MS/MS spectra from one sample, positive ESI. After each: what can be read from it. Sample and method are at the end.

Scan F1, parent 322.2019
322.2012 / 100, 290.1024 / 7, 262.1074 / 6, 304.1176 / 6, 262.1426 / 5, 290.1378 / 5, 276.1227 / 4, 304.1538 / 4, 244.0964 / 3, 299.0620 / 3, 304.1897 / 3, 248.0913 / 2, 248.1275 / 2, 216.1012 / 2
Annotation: No confident formula. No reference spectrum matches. Observed at 6.3 min.

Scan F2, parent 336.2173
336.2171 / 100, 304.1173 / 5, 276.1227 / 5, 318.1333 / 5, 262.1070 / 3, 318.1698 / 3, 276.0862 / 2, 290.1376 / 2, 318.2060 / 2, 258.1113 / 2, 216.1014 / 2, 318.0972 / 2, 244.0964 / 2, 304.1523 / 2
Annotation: Ion formula probably C19H30NO4+. A better scan would help confirm this. Observed at 6.4 min.

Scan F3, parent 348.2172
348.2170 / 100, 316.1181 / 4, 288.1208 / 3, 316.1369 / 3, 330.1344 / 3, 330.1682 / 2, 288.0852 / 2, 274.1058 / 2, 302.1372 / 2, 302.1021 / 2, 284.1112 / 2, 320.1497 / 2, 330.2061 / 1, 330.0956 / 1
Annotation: No confident formula. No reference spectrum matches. Observed at 6.2 min.

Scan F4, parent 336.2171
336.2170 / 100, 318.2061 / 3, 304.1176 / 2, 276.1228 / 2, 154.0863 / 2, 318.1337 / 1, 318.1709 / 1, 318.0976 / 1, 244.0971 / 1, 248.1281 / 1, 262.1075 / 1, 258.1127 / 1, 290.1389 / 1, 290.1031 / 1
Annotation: Ion formula probably C19H30NO4+. Observed at 6.2 min.

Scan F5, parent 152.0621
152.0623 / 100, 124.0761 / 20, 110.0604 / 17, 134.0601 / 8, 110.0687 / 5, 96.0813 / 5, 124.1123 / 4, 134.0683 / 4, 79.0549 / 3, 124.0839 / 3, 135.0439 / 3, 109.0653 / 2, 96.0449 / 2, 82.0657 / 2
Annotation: No confident formula. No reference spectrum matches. Observed at 6.3 min.

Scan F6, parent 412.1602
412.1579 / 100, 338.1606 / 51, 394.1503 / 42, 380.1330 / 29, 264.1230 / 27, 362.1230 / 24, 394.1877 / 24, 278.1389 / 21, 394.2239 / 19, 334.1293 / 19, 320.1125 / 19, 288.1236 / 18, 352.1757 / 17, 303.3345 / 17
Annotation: Ion formula probably C19H26NO9+. Observed at 6.3 min.
Peaks:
- 264.1230 C14H18NO4+ (C5H8O5 lost)
- 278.1389 C15H20NO4+ (C4H6O5 lost)
- 288.1236 C16H18NO4+ (C3H8O5 lost)
- 334.1293 C17H20NO6+ (C2H6O3 lost)
- 338.1606 C17H24NO6+ (C2H2O3 lost)
- 394.1503 C19H24NO8+ (H2O lost)
- 412.1579 precursor

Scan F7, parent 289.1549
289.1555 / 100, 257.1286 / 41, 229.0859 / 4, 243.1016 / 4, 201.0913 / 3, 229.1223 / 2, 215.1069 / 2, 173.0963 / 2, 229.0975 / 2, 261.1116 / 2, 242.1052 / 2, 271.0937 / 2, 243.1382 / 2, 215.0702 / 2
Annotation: C16H21N2O3+; most likely C16H20N2O3 as [M+H]+. No structure assigned. Observed at 6.3 min.
Peaks:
- 173.0963 C12H13O+ (C4H8N2O2 lost)
- 201.0913 C13H13O2+ (C3H8N2O lost)
- 215.1069 C14H15O2+ (C2H6N2O lost)
- 229.0859 C14H13O3+ (C2H8N2 lost)
- 229.0975 C13H13N2O2+ (C3H8O lost)
- 229.1223 C15H17O2+ (CH4N2O lost)
- 243.1016 C15H15O3+ (CH6N2 lost)
- 257.1286 C15H17N2O2+ (CH4O lost)
- 289.1555 precursor
Candidates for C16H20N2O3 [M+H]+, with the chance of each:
- COC(=O)c1ccc(C)cc1C1=NC(C)(C(C)C)C(=O)N1, p=0.06
- Imazamethabenz methyl (meta), COC(=O)c1cc(C)ccc1C1=NC(C)(C(C)C)C(=O)N1, p=0.04
- other, p=0.90

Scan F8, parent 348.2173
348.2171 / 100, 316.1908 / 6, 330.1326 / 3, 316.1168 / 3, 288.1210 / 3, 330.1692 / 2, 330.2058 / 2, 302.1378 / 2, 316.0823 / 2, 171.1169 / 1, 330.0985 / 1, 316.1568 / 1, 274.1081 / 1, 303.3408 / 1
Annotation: Mass differences fit CH4O to 316.1908. Low-mass fragments fit 171.1169 C13H15+. No confident formula. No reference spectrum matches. Observed at 6.3 min.

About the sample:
Listed for the study as a whole: Synechococcus, environmental samples
Acquired on: Orbitrap QExactive HF
Preparation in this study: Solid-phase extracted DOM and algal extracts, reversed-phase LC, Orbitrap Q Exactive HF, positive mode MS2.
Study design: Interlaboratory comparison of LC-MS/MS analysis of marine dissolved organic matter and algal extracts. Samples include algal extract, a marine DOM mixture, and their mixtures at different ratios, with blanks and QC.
Material: mixture of algal extract and marine DOM
Project: DOM Interlab-LCMS 2021 - lab15
